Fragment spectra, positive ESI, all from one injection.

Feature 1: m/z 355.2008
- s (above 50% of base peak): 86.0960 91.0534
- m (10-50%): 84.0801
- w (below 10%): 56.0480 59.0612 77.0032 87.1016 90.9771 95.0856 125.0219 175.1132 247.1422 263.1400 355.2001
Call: The ion is C21H27N2O3+. This scan alone may not settle the call. Observed at 1641 s.
Fragment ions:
  59.0612: C2H7N2+
  84.0801: C5H10N+
  86.0960: C5H12N+
  91.0534: C7H7+
  95.0856: C7H11+
  355.2001: C21H27N2O3+ precursor

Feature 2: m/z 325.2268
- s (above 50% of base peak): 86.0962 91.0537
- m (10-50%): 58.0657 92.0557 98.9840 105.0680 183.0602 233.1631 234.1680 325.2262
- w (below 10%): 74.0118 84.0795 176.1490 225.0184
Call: Likely Denatonium, CC[N+](CC)(CC(=O)Nc1c(C)cccc1C)Cc1ccccc1 (C21H29N2O, [M]+). This scan alone may not settle the call. Observed at 1642 s.
Ranked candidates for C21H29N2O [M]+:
  Denatonium, CC[N+](CC)(CC(=O)Nc1c(C)cccc1C)Cc1ccccc1 (0.83)
  something else (0.17)
Fragment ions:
  58.0657: C3H8N+
  86.0962: C5H12N+
  91.0537: C7H7+ benzyl/tropylium
  325.2262: C21H29N2O+ precursor

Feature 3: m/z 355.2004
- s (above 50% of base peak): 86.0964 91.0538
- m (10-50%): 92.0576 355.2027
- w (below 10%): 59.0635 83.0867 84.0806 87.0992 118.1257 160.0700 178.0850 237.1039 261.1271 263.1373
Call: The ion is C21H27N2O3+. This scan alone may not settle the call. Observed at 1642 s.
Fragment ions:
  84.0806: C5H10N+
  86.0964: C5H12N+
  91.0538: C7H7+
  178.0850: C10H12NO2+
  263.1373: C14H19N2O3+ (loss of C7H8)
  355.2027: C21H27N2O3+ precursor

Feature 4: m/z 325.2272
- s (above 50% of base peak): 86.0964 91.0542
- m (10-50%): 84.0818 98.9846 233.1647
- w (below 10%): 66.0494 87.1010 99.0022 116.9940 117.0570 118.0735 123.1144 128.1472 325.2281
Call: Likely Denatonium, CC[N+](CC)(CC(=O)Nc1c(C)cccc1C)Cc1ccccc1 (C21H29N2O, [M]+). This scan alone may not settle the call. Observed at 1642 s.
Ranked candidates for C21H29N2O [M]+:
  Denatonium, CC[N+](CC)(CC(=O)Nc1c(C)cccc1C)Cc1ccccc1 (0.84)
  something else (0.16)
Fragment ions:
  86.0964: C5H12N+
  91.0542: C7H7+ benzyl/tropylium
  233.1647: C14H21N2O+ (loss of C7H8)
  325.2281: C21H29N2O+ precursor

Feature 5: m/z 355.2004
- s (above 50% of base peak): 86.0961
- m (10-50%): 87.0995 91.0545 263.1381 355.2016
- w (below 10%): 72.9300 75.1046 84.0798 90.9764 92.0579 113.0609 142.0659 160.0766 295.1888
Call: The ion is C21H27N2O3+. This scan alone may not settle the call. Observed at 1643 s.
Fragment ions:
  84.0798: C5H10N+
  86.0961: C5H12N+
  91.0545: C7H7+
  263.1381: C14H19N2O3+ (loss of C7H8)
  355.2016: C21H27N2O3+ precursor

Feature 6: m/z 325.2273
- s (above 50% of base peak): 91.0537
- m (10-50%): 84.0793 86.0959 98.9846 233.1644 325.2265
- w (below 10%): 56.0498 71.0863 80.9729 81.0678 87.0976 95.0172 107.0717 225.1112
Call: Likely Denatonium, CC[N+](CC)(CC(=O)Nc1c(C)cccc1C)Cc1ccccc1 (C21H29N2O, [M]+). This scan alone may not settle the call. Observed at 1643 s.
Ranked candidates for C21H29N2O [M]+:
  Denatonium, CC[N+](CC)(CC(=O)Nc1c(C)cccc1C)Cc1ccccc1 (0.79)
  something else (0.21)
Fragment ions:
  56.0498: C3H6N+
  71.0863: C5H11+
  86.0959: C5H12N+
  91.0537: C7H7+ benzyl/tropylium
  233.1644: C14H21N2O+ (loss of C7H8)
  325.2265: C21H29N2O+ precursor

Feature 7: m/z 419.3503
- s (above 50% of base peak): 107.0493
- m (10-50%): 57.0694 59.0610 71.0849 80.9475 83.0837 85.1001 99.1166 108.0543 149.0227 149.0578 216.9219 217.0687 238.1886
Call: The ion is C27H47O3+. This scan alone may not settle the call. Observed at 1644 s.

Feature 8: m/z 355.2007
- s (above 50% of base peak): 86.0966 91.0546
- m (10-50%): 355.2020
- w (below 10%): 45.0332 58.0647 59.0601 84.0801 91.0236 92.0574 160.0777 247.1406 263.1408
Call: The ion is C21H27N2O3+. This scan alone may not settle the call. Observed at 1652 s.
Fragment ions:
  84.0801: C5H10N+
  86.0966: C5H12N+
  91.0546: C7H7+
  355.2020: C21H27N2O3+ precursor

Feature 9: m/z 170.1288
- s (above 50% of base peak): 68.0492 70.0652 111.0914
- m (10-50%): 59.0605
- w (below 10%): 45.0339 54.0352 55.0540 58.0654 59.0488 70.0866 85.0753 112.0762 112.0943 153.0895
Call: Ion C8H16N3O+, likely [M+H]+ of C8H15N3O; structure open. Observed at 1652 s.
Fragment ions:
  45.0339: C2H5O+
  55.0540: C4H7+
  58.0654: C3H8N+
  59.0488: C3H7O+
  59.0605: C2H7N2+
  68.0492: C4H6N+
  70.0652: C4H8N+
  85.0753: C4H9N2+ (loss of C4H7NO)
  111.0914: C6H11N2+ (loss of C2H5NO)
  112.0762: C6H10NO+ (loss of C2H6N2)

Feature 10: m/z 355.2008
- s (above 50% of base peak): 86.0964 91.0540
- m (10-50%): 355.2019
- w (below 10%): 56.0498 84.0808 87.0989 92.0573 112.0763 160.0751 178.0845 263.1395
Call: The ion is C21H27N2O3+. This scan alone may not settle the call. Observed at 1652 s.
Fragment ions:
  84.0808: C5H10N+
  86.0964: C5H12N+
  91.0540: C7H7+
  263.1395: C14H19N2O3+ (loss of C7H8)
  355.2019: C21H27N2O3+ precursor

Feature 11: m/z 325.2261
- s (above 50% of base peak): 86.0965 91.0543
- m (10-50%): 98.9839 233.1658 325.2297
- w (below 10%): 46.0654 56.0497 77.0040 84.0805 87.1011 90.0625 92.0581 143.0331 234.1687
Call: Likely Denatonium, CC[N+](CC)(CC(=O)Nc1c(C)cccc1C)Cc1ccccc1 (C21H29N2O, [M]+). Observed at 1652 s.
Ranked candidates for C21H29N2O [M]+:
  Denatonium, CC[N+](CC)(CC(=O)Nc1c(C)cccc1C)Cc1ccccc1 (0.88)
  something else (0.12)
Fragment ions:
  84.0805: C5H10N+
  86.0965: C5H12N+
  91.0543: C7H7+ benzyl/tropylium
  325.2297: C21H29N2O+ precursor

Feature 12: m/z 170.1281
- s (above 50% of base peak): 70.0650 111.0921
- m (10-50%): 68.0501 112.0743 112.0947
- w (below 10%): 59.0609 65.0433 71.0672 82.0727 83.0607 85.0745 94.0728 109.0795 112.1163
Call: Ion C8H16N3O+, likely [M+H]+ of C8H15N3O; structure open. Observed at 1653 s.
Fragment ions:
  59.0609: C2H7N2+
  68.0501: C4H6N+
  70.0650: C4H8N+
  83.0607: C4H7N2+ (loss of C4H9NO)
  111.0921: C6H11N2+ (loss of C2H5NO)

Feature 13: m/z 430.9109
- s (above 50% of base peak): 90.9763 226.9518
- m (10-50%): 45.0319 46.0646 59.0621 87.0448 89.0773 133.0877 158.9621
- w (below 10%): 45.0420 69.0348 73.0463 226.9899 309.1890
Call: Likely inorganic or metal-containing ion. This scan alone may not settle the call. Observed at 1653 s.

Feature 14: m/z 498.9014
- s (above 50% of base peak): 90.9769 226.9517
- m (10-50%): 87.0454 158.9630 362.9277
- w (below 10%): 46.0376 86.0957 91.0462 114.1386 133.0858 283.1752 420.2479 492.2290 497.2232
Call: Likely inorganic or metal-containing ion. Observed at 1654 s.

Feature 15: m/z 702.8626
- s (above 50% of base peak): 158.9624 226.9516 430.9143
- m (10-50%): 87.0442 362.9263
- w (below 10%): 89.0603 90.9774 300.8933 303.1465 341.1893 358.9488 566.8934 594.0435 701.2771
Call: Probably not a sample metabolite as such: salt cluster ion, C10H6O16F6Na9+. Observed at 1654 s.

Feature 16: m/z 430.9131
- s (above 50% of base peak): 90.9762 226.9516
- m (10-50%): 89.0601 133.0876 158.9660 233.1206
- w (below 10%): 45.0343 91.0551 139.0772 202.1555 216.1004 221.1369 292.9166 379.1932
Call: Likely inorganic or metal-containing ion. Observed at 1654 s.

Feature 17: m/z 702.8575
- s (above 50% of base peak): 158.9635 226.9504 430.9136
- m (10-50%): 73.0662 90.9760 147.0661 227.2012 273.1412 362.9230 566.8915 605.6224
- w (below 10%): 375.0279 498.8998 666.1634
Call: Probably not a sample metabolite as such: salt cluster ion, C10H6O16F6Na9+. Observed at 1654 s.

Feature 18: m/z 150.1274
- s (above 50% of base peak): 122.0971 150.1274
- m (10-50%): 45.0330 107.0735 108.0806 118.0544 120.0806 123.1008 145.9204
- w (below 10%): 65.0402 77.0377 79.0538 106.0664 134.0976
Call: The ion is C10H16N+. This scan alone may not settle the call. Observed at 1654 s.
Fragment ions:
  77.0377: C6H5+ (loss of C4H11N)
  79.0538: C6H7+ (loss of C4H9N)
  107.0735: C7H9N+•
  108.0806: C7H10N+ (loss of C3H6)
  120.0806: C8H10N+ (loss of C2H6)
  122.0971: C8H12N+ (loss of C2H4)
  150.1274: C10H16N+ precursor

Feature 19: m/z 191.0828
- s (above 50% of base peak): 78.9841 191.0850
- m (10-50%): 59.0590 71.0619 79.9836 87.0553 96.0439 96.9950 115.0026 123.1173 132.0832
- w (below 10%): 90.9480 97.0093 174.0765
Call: Low-mass fragments fit 123.1173 C9H15+. Formula: undetermined. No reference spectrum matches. Observed at 1654 s.

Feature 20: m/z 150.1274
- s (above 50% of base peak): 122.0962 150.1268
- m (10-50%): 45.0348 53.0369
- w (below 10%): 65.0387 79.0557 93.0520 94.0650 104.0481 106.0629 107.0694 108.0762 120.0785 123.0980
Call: The ion is C10H16N+. This scan alone may not settle the call. Observed at 1655 s.
Fragment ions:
  65.0387: C5H5+ (loss of C5H11N)
  94.0650: C6H8N+ (loss of C4H8)
  122.0962: C8H12N+ (loss of C2H4)
  150.1268: C10H16N+ precursor

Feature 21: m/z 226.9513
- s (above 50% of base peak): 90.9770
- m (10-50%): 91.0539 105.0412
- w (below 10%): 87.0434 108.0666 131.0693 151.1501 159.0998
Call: Formula: undetermined. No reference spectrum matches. Observed at 1655 s.

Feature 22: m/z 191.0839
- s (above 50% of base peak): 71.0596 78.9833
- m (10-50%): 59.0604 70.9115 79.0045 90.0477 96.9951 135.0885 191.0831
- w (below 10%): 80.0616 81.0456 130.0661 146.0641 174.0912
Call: The ion is C7H15N2O2S+. Another ion of the same compound would help confirm this. Observed at 1655 s.

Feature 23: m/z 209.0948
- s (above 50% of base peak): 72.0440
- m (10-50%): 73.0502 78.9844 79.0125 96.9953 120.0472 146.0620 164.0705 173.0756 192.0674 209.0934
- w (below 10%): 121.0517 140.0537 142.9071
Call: Tentative composition C7H17N2O3S+. This spectrum alone may not be enough to confirm it. Observed at 1658 s.
Fragment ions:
  72.0440: C3H6NO+
  78.9844: CH3O2S+
  96.9953: CH5O3S+
  120.0472: C4H10NOS+ (loss of C3H7NO2)
  209.0934: C7H17N2O3S+ precursor

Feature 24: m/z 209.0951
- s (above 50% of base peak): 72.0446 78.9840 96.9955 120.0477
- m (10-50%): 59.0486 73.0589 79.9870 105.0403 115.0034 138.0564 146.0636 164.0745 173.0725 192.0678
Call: Tentative composition C7H17N2O3S+. This spectrum alone may not be enough to confirm it. Observed at 1659 s.
Fragment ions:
  59.0486: C3H7O+
  72.0446: C3H6NO+
  78.9840: CH3O2S+
  96.9955: CH5O3S+
  120.0477: C4H10NOS+ (loss of C3H7NO2)
  146.0636: C6H12NOS+ (loss of CH5NO2)
  164.0745: C6H14NO2S+ (loss of CH3NO)
  192.0678: C7H14NO3S+ (loss of NH3)

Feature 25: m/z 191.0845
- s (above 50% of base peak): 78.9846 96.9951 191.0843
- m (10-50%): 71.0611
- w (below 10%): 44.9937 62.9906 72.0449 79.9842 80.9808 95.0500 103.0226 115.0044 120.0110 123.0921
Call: Tentative composition C7H15N2O2S+. Observed at 1660 s.
Fragment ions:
  62.9906: CH3OS+
  71.0611: C3H7N2+
  72.0449: C3H6NO+
  78.9846: CH3O2S+
  120.0110: C3H6NO2S+ (loss of C4H9N)
  123.0921: C7H11N2+ (loss of H4O2S)
  191.0843: C7H15N2O2S+ precursor

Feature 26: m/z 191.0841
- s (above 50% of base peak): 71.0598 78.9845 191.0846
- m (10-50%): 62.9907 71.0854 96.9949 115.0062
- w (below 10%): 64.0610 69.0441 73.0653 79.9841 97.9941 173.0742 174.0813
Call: Tentative composition C7H15N2O2S+. Observed at 1660 s.
Fragment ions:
  62.9907: CH3OS+
  69.0441: C3H5N2+
  71.0598: C3H7N2+
  71.0854: C5H11+
  78.9845: CH3O2S+
  173.0742: C7H13N2OS+ (loss of H2O)
  191.0846: C7H15N2O2S+ precursor

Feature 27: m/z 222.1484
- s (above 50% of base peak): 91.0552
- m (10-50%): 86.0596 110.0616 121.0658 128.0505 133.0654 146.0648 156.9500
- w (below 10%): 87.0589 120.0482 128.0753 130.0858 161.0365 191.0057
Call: Tentative composition C13H20NO2+. Observed at 1663 s.

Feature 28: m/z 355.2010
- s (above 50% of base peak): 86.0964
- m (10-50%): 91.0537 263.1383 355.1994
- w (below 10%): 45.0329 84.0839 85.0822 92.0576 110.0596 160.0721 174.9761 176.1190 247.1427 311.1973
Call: Candidate ion formulas, none certain: C21H27N2O3+ 0.74. If right, neutral C21H26N2O3, [M+H]+. If C21H27N2O3+: fragment formulas: 263.1383 C14H19N2O3+, 247.1427 C14H19N2O2+, 110.0596 C6H8NO+, 91.0537 C7H7+, 86.0964 C5H12N+, 45.0329 C2H5O+. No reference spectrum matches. Observed at 1664 s.

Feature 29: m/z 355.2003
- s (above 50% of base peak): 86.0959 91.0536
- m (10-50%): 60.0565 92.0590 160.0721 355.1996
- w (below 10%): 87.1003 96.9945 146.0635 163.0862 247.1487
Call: Candidate ion formulas, none certain: C21H27N2O3+ 0.89. If right, neutral C21H26N2O3, [M+H]+. If C21H27N2O3+: fragments: 247.1487 C19H19+, 163.0862 C9H11N2O+, 91.0536 C7H7+, 86.0959 C5H12N+. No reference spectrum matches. Observed at 1665 s.

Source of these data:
Organism or sample type: Nepenthes x ventrata
Mass spectrometer: Bruker Daltonics maXis series
Preparation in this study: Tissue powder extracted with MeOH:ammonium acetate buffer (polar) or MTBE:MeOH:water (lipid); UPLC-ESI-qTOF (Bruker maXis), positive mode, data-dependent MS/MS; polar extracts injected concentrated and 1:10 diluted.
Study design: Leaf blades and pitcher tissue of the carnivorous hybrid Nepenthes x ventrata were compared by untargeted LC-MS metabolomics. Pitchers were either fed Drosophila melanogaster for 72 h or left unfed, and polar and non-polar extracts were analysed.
Time: 72 h
Method: diluted 1:10 injection, positive mode
Extract: non-polar (MTBE)
Material: leaf blade
Treatment: fed Drosophila melanogaster
Project: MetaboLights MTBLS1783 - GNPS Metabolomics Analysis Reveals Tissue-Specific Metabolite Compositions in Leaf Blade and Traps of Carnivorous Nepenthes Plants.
